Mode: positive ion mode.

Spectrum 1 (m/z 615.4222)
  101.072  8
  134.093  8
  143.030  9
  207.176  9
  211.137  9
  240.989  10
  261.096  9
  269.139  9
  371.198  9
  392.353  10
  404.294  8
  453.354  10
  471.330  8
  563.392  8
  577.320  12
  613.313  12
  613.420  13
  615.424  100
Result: Tentative composition C35H60NaO7+. A better scan would help confirm this. RT = 7.1 min

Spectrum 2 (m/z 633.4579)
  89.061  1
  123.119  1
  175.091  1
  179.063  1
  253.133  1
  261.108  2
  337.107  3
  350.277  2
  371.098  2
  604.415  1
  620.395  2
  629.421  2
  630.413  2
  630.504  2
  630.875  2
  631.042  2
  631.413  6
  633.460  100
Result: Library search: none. Formula: undetermined. RT = 7.2 min

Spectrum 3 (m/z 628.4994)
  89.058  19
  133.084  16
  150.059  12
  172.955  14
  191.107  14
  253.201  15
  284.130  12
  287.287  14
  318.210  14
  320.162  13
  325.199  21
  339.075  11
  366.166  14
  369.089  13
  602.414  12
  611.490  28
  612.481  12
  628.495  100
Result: Tentative composition C32H70NO10+. A better scan would help confirm this. RT = 7.2 min

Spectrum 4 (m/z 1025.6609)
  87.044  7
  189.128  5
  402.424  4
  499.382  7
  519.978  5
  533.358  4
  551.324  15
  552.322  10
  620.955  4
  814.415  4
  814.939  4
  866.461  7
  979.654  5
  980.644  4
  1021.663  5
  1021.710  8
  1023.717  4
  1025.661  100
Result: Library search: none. Formula: undetermined. Losses from the precursor: CH2O2 to 979.654. Fragments with one fitting formula: 87.044 C4H7O2+. RT = 7.5 min

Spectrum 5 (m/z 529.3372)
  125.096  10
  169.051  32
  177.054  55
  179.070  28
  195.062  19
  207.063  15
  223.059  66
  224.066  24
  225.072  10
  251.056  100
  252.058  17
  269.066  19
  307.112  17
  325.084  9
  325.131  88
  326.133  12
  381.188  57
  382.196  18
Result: Tentative composition C28H49O9+. A better scan would help confirm this. RT = 7.5 min

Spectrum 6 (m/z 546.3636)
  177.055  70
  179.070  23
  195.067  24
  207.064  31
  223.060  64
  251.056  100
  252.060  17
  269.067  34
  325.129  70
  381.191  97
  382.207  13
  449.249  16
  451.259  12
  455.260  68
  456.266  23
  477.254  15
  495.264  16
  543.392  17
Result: Tentative composition C28H52NO9+. This ion alone may not settle the call. RT = 7.5 min

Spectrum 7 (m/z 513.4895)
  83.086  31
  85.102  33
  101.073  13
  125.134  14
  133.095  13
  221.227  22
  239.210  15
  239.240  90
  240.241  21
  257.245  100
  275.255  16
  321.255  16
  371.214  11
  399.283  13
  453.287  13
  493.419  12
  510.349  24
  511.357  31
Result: Tentative composition C32H65O4+. A better scan would help confirm this. Some main peaks are unassigned, so the spectrum may be mixed. RT = 7.6 min

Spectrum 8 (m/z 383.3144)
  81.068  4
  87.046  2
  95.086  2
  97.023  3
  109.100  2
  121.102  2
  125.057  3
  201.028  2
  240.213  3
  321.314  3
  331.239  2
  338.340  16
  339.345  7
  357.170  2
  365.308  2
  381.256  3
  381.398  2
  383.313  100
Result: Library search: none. Formula: undetermined. Fragments with one fitting formula: 121.102 C9H13+, 95.086 C7H11+. RT = 7.6 min

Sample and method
Source: Homo sapiens
MS platform: maXis
Material: feces
Dataset: Danone fermentation study
